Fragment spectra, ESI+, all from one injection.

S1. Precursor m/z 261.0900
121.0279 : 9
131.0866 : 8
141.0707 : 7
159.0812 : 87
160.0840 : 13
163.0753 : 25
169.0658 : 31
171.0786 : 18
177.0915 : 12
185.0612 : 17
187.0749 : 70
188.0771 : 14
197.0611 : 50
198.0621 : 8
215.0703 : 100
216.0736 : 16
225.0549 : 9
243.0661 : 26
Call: Likely calcium adduct ion: CaC12H17N2O2+. It comes off at 244 s.

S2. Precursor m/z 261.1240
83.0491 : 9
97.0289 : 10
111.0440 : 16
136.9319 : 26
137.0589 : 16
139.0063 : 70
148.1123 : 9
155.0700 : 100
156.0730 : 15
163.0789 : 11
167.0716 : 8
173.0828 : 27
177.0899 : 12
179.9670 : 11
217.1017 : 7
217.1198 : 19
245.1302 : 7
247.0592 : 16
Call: Tentative composition C14H17N2O3+. It comes off at 204 s.
Assigned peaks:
- m/z 177.0899 C11H13O2+ (C3H4N2O lost)
- m/z 167.0716 C9H11O3+ (C5H6N2 lost)
- m/z 155.0700 C8H11O3+ (C6H6N2 lost)
- m/z 148.1123 C10H14N+ (C4H3NO3 lost)
- m/z 137.0589 C8H9O2+ (C6H8N2O lost)
- m/z 111.0440 C6H7O2+ (C8H10N2O lost)
- m/z 97.0289 C5H5O2+ (C9H12N2O lost)
- m/z 83.0491 C5H7O+ (C9H10N2O2 lost)

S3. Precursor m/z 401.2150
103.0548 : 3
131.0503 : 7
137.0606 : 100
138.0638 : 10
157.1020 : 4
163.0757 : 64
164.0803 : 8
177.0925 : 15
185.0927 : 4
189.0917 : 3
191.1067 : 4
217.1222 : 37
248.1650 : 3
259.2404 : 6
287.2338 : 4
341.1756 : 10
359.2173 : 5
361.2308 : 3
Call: Tentative composition C20H33O8+. It comes off at 360 s.
Assigned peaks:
- m/z 217.1222 C14H17O2+ (C6H16O6 lost)
- m/z 177.0925 C11H13O2+
- m/z 163.0757 C10H11O2+
- m/z 137.0606 C8H9O2+
- m/z 131.0503 C9H7O+

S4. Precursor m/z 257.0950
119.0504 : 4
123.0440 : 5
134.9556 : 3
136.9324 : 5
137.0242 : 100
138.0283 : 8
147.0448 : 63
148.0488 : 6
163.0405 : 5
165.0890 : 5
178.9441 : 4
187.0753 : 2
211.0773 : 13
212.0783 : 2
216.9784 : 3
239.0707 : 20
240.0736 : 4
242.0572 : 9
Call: Likely calcium adduct ion: CaC11H18N2ONa+. It comes off at 131 s.

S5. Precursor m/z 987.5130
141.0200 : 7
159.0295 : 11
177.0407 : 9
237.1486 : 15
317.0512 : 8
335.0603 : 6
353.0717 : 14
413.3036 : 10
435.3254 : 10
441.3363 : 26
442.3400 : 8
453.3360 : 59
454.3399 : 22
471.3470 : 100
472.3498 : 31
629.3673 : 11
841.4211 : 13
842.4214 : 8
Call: Ion C49H79O20+, likely [M+H]+ of C49H78O20; structure open. It comes off at 296 s.
Assigned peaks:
- m/z 841.4211 C42H65O17+ (C7H14O3 lost)
- m/z 629.3673 C36H53O9+
- m/z 471.3470 C30H47O4+
- m/z 453.3360 C30H45O3+
- m/z 441.3363 C29H45O3+
- m/z 435.3254 C30H43O2+
- m/z 413.3036 C27H41O3+
- m/z 353.0717 C12H17O12+
- m/z 335.0603 C12H15O11+
- m/z 317.0512 C12H13O10+
- m/z 237.1486 C14H21O3+
- m/z 177.0407 C6H9O6+
- m/z 159.0295 C6H7O5+

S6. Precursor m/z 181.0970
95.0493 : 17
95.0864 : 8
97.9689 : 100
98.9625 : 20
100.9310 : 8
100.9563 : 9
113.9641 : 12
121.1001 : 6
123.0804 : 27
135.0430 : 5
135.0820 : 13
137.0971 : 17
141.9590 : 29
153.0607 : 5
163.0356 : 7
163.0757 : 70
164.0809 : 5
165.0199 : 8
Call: Tentative composition C9H13N2O2+. This spectrum alone may not be enough to confirm it. Some main peaks are unassigned, so the spectrum may be mixed. It comes off at 141 s.

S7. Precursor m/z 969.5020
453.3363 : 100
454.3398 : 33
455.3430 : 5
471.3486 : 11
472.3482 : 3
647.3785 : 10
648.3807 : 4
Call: Tentative composition C49H77O19+. This ion alone may not settle the call. It comes off at 291 s.
Assigned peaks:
- m/z 471.3486 C30H47O4+
- m/z 453.3363 C30H45O3+

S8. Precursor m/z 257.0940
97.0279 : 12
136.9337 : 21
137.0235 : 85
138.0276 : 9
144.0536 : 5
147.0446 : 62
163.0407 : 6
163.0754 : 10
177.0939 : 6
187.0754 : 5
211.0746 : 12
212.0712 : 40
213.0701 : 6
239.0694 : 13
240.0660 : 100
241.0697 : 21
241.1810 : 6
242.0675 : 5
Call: Likely calcium adduct ion: CaC13H17N2O+. It comes off at 261 s.

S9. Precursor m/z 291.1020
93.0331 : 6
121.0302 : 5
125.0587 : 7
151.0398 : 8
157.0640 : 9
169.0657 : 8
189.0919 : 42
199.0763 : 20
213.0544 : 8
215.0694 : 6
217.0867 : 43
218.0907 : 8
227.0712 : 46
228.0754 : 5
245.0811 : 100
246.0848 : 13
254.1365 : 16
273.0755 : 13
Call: Likely calcium adduct ion: CaC13H19N2O3+. It comes off at 223 s.

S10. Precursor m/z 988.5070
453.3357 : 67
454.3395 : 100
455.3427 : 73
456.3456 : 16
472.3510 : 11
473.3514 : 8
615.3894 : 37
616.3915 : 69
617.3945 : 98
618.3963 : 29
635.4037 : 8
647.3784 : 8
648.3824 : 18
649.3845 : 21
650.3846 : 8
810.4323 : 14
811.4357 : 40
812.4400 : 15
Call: Tentative composition C48H78NO20+. It comes off at 251 s.
Assigned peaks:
- m/z 811.4357 C38H67O18+ (C10H11NO2 lost)
- m/z 650.3846 C35H56NO10+
- m/z 649.3845 C32H57O13+
- m/z 648.3824 C28H58NO15+
- m/z 635.4037 C32H59O12+
- m/z 617.3945 C32H57O11+
- m/z 616.3915 C28H58NO13+
- m/z 454.3395 C22H48NO8+
- m/z 453.3357 C30H45O3+

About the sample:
Organism: Camellia sinensis
Study design: Interlaboratory comparison of untargeted mass spectrometry data on green tea samples. Tea samples were each analysed in triplicate to assess sources of variability between labs and instruments.
This injection: material: green tea
Dataset: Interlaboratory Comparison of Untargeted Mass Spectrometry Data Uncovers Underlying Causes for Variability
Tags: natural products, green tea, comparison
